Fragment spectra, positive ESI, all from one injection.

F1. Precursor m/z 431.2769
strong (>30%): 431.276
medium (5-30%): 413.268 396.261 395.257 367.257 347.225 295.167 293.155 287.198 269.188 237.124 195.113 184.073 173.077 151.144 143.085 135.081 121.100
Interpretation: Low-mass fragments fit 143.085 C11H11+, 135.081 C9H11O+. No formula scored well. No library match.

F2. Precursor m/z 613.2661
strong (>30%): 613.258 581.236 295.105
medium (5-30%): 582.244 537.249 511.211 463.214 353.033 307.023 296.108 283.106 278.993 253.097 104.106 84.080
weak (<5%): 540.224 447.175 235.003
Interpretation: Assigned ions: 537.249 C32H33N4O4+, 253.097 C15H13N2O2+. Likely formula C34H36N4O7 ([M+H]+, ion C34H37N4O7+).

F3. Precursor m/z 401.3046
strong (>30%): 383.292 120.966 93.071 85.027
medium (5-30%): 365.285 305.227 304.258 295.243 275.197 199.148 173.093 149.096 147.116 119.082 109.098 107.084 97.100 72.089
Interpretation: Assigned ions: 147.116 C11H15+, 93.071 C7H9+. Likely formula C26H40O3 ([M+H]+, ion C26H41O3+).

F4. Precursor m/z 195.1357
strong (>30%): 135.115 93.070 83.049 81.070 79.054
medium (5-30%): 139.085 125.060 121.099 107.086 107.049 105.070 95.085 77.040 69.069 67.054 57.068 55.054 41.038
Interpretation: Neutral losses: C2H4O2 to 135.115. Low-mass fragments fit 105.070 C8H9+, 95.085 C7H11+, 93.070 C7H9+, 55.054 C4H7+. Tentative formulas, best first: C10H20NaO2+ 0.10. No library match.

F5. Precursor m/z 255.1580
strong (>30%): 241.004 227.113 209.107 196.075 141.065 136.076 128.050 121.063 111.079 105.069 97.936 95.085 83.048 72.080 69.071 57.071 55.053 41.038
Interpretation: Low-mass fragments fit 105.069 C8H9+, 95.085 C7H11+, 41.038 C3H5+. No formula scored well. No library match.

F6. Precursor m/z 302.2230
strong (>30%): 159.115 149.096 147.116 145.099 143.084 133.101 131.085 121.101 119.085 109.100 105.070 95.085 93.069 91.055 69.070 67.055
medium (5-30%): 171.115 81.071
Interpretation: Low-mass fragments fit 131.085 C10H11+, 121.101 C9H13+, 119.085 C9H11+, 105.070 C8H9+, 69.070 C5H9+. No formula scored well. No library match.

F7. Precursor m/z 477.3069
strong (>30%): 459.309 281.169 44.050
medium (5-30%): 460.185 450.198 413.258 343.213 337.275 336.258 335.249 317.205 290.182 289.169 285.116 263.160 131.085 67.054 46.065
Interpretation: Low-mass fragments fit 131.085 C10H11+, 67.054 C5H7+, 46.065 C2H8N+. No formula scored well. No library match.

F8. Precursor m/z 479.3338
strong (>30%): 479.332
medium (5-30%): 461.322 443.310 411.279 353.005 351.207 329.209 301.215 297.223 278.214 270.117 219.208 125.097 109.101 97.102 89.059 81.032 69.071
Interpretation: Neutral losses: H2O to 461.322. Fragment formulas: 109.101 C8H13+, 97.102 C7H13+. Ion formula probably C26H48NaO6+.

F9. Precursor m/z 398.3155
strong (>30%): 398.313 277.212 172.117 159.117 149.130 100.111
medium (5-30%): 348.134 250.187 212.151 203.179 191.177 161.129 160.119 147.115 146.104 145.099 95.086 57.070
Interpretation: Low-mass fragments fit 57.070 C4H9+. No formula scored well. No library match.

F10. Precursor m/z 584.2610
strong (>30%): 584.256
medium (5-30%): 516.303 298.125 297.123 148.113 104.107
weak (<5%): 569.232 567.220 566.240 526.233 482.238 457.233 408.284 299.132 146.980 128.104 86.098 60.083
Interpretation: Low-mass fragments fit 104.107 C5H14NO+. Possible markers: 104.107 (choline). No formula scored well. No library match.

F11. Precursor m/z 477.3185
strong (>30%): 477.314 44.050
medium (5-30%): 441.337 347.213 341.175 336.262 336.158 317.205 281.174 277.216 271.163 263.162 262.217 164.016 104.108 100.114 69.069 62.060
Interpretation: Low-mass fragments fit 62.060 C2H8NO+. No formula scored well. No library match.

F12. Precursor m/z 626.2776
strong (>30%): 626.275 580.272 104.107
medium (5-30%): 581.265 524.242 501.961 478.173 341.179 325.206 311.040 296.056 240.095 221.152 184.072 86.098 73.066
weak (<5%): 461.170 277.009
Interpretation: Neutral losses: CH2O2 to 580.272. Low-mass fragments fit 104.107 C5H14NO+. Possible markers: 104.107 (choline). No formula scored well. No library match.

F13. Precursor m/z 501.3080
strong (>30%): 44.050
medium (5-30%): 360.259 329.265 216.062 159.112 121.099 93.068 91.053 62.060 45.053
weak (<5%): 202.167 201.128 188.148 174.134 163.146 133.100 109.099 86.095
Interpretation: Low-mass fragments fit 159.112 C7H15N2O2+, 62.060 C2H8NO+. No formula scored well. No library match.

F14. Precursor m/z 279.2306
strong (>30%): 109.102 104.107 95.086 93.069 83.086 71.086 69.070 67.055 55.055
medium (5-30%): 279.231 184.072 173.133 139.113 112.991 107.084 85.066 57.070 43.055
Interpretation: Low-mass fragments fit 95.086 C7H11+, 93.069 C7H9+, 83.086 C6H11+, 67.055 C5H7+, 57.070 C4H9+. No formula scored well. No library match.

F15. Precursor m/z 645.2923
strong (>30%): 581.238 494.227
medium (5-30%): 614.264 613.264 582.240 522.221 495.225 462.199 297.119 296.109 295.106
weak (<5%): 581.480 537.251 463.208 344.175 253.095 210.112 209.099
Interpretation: Neutral losses: CH4O to 613.264. Fragment formulas: 613.264 C34H37N4O7+, 581.238 C33H33N4O6+, 494.227 C27H32N3O6+, 297.119 C12H17N4O5+, 296.109 C9H18N3O8+. Ion formula probably C35H41N4O8+. Likely class: Tetrapyrroles and derivatives.

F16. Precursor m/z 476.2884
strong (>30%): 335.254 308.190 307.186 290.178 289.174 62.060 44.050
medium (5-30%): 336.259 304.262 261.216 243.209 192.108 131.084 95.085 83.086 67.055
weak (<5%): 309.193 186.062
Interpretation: Low-mass fragments fit 83.086 C6H11+, 67.055 C5H7+, 62.060 C2H8NO+. No formula scored well. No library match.

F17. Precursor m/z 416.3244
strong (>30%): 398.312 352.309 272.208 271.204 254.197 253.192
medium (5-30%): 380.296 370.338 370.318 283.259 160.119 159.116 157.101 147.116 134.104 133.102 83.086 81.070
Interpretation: Neutral losses: H2O to 398.312, CH2O2 to 370.318, CH2O2 + H2O to 352.309. Low-mass fragments fit 157.101 C12H13+, 147.116 C11H15+, 83.086 C6H11+, 81.070 C6H9+. No formula scored well. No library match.

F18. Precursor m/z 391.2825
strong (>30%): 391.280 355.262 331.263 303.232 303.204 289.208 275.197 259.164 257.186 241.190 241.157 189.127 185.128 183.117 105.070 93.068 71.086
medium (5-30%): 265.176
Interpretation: Low-mass fragments fit 71.086 C5H11+. No formula scored well. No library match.

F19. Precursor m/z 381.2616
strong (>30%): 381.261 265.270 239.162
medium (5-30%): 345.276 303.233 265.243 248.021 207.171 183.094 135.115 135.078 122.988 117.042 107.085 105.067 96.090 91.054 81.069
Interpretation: Low-mass fragments fit 107.085 C8H11+, 91.054 C7H7+. Possible markers: 91.054 (benzyl or tropylium). No formula scored well. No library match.

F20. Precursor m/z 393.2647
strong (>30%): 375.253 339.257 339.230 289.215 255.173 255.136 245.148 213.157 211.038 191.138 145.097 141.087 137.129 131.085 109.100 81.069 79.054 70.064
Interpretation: Neutral losses: H2O to 375.253. Low-mass fragments fit 145.097 C6H13N2O2+, 81.069 C6H9+, 79.054 C6H7+. No formula scored well. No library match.

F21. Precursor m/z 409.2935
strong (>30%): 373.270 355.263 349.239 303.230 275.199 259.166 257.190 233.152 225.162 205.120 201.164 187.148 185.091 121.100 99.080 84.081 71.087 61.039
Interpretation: Neutral losses: 3 H2O to 355.263. Low-mass fragments fit 99.080 C6H11O+. No formula scored well. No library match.

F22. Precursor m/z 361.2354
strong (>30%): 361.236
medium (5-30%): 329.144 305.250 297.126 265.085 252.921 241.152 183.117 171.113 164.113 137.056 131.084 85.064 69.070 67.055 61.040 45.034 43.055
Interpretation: Low-mass fragments fit 171.113 C8H15N2O2+, 85.064 C5H9O+, 69.070 C5H9+, 67.055 C5H7+. No formula scored well. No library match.

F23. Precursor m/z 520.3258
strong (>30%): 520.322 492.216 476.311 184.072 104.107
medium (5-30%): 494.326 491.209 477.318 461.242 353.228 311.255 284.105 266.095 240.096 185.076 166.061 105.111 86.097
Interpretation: Low-mass fragments fit 104.107 C5H14NO+, 86.097 C5H12N+. Possible markers: 104.107 (choline). No formula scored well. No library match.

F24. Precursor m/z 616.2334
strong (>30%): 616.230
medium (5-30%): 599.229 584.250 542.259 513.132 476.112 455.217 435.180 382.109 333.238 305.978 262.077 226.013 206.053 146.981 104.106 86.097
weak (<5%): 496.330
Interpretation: Low-mass fragments fit 86.097 C5H12N+. Possible markers: 86.097 (leucine or isoleucine immonium). No formula scored well. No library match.

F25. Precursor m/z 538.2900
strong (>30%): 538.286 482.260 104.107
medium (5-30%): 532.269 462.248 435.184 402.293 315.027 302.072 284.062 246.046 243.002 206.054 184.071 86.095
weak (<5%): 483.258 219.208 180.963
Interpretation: Fragments: 243.002 C7H9NaO6P+, 104.107 C5H14NO+. Likely the lipid LPC 18:4 (C26H46NO7P, [M+Na]+).

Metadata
Source: Homo sapiens
Mass spectrometer: 6545 Q-TOF LC/MS
Study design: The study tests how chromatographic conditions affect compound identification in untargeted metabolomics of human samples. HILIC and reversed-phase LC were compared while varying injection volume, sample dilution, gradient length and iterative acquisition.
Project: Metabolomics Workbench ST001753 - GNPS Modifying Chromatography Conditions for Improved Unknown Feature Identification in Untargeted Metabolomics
